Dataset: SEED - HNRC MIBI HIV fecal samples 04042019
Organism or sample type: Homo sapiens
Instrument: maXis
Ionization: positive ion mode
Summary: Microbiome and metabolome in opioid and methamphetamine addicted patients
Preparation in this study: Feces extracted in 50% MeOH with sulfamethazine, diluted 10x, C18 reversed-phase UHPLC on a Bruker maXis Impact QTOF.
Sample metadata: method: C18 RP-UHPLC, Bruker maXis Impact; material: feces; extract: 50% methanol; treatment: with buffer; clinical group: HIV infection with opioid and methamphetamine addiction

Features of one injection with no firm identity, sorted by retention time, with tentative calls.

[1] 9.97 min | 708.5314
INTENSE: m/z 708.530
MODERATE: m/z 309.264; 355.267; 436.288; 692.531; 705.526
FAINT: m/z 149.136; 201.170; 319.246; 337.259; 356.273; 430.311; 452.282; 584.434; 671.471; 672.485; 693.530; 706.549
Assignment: No confident formula. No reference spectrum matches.

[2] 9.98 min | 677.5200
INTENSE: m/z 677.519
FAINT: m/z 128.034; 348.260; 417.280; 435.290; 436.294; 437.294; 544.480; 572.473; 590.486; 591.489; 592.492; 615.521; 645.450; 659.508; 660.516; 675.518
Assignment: Neutral losses: H2O to 659.508. Small ions: 128.034 C5H6NO3+. No confident formula. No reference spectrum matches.

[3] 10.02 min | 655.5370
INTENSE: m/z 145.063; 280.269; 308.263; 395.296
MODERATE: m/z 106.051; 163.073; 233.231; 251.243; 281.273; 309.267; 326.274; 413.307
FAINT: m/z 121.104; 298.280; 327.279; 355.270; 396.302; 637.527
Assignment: Neutral losses: H2O to 637.527. No confident formula. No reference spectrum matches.

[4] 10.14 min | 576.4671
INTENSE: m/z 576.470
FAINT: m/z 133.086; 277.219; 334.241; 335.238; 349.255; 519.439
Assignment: Tentative formulas, best first: C32H66NO5S+, score 0.30. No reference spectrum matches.

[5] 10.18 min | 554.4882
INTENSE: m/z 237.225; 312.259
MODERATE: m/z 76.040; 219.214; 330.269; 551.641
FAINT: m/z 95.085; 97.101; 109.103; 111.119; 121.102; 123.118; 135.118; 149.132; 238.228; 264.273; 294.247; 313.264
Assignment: Small ions: 149.132 C11H17+, 97.101 C7H13+, 95.085 C7H11+, 76.040 C2H6NO2+. No confident formula. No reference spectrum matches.

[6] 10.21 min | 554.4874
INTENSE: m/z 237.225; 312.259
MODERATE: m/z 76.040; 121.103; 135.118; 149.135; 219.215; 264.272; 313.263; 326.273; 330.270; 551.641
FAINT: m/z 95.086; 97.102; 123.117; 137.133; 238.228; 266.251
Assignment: Small ions: 137.133 C10H17+, 123.117 C9H15+, 95.086 C7H11+, 76.040 C2H6NO2+. No confident formula. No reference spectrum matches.

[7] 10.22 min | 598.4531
INTENSE: m/z 598.453 [precursor]
MODERATE: m/z 356.224 [C19H34NO3S+]; 357.227
FAINT: m/z 287.203 [C16H31O2S+]; 355.276; 370.239 [C20H36NO3S+]; 555.456; 595.398
Assignment: Ion formula probably C34H64NO5S+.

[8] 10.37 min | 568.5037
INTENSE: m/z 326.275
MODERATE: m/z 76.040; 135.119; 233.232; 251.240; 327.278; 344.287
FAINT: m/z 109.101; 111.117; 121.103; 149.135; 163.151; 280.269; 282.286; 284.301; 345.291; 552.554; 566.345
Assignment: Small ions: 111.117 C8H15+, 109.101 C8H13+, 76.040 C2H6NO2+. No confident formula. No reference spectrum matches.

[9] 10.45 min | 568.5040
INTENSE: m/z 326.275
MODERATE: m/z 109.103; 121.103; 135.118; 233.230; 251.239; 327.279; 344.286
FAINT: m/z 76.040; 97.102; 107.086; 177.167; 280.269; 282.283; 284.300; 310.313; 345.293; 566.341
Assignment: Small ions: 107.086 C8H11+, 76.040 C2H6NO2+. No confident formula. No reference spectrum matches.

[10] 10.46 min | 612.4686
INTENSE: m/z 370.242 [C20H36NO3S+]; 612.469 [precursor]
MODERATE: m/z 371.240
FAINT: m/z 356.229; 357.292
Assignment: Ion formula probably C35H66NO5S+.
Candidates for C35H65NO5S [M+H]+, with the chance of each: 22% CCCCCCCC=CCCC=CCCC=CC(O)C(CS(=O)(=O)O)NC(=O)CCCCCCCCCCCCCC; 78% not listed

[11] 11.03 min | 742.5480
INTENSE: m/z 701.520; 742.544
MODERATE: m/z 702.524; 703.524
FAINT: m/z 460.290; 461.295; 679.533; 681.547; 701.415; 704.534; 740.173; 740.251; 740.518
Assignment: Tentative formulas, best first: C41H76NO10+, score 0.31; C39H77NNaO10+, score 0.09. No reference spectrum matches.

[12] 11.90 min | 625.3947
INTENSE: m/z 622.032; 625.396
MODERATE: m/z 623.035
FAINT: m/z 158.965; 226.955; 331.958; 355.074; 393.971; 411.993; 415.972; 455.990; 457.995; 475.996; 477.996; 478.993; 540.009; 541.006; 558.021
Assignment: Ion formula probably C32H58NaO10+. Another ion of the same compound would help confirm this. Some main peaks are unassigned, so the spectrum may be mixed.

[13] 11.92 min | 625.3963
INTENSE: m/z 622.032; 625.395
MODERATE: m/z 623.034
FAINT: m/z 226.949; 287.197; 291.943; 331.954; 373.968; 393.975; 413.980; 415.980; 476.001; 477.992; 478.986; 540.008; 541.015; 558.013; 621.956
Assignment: Ion formula probably C32H58NaO10+. Another ion of the same compound would help confirm this. Some main peaks are unassigned, so the spectrum may be mixed.

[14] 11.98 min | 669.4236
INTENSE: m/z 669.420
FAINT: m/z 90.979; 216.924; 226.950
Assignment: Ion formula probably C34H62NaO11+. Another ion of the same compound would help confirm this.

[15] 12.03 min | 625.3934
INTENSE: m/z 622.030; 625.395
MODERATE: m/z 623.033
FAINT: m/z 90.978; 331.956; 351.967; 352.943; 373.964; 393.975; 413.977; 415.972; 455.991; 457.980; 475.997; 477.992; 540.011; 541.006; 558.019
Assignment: Ion formula C32H58NaO10+; adduct and structure open. Another ion of the same compound would help confirm this. Some main peaks are unassigned, so the spectrum may be mixed.

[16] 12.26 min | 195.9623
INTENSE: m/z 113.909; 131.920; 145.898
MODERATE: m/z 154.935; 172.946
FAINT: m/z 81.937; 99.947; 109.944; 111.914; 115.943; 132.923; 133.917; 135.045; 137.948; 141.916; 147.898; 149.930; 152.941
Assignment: Reads as inorganic or metal-containing ion.

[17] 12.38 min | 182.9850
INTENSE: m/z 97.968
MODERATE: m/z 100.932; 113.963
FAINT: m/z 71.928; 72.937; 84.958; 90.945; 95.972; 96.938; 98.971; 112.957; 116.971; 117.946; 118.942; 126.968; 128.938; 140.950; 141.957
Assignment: Reads as inorganic or metal-containing ion.
